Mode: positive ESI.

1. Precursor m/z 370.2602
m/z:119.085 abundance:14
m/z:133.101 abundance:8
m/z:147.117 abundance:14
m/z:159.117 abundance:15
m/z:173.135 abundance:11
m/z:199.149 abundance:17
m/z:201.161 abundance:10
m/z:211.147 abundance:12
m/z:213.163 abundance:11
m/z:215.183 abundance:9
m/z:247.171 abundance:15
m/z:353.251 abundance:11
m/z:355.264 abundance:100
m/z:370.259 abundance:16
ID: Tentative composition C20H36NO5+. This spectrum alone may not be enough to confirm it. Much of the strong signal is not assigned to this ion. Observed at 4.9 min.

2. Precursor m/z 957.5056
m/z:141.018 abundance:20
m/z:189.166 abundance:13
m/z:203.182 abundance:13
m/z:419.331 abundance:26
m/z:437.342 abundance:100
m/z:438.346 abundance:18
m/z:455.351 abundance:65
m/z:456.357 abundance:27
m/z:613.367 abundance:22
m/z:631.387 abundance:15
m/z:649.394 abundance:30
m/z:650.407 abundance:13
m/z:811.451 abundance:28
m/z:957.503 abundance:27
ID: Tentative composition C48H77O19+. Estimated probability 0.86. Observed at 4.9 min.
Assigned peaks: 141.018: C6H5O4+ | 419.331: C30H43O+ | 437.342: C30H45O2+ | 455.351: C30H47O3+ | 613.367: C36H53O8+ | 811.451: C42H67O15+ (loss of C6H10O4) | 957.503: precursor

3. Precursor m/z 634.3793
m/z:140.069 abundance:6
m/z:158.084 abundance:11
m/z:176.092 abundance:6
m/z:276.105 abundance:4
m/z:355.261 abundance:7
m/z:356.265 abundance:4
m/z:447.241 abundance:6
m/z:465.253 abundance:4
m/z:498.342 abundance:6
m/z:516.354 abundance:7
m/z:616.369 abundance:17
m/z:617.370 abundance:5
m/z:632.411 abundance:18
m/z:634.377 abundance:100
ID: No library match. No formula scored well. Losses from the precursor: H2O to 616.369. Observed at 5.0 min.

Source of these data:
Sample origin: Mus musculus
Instrument: maXis
Study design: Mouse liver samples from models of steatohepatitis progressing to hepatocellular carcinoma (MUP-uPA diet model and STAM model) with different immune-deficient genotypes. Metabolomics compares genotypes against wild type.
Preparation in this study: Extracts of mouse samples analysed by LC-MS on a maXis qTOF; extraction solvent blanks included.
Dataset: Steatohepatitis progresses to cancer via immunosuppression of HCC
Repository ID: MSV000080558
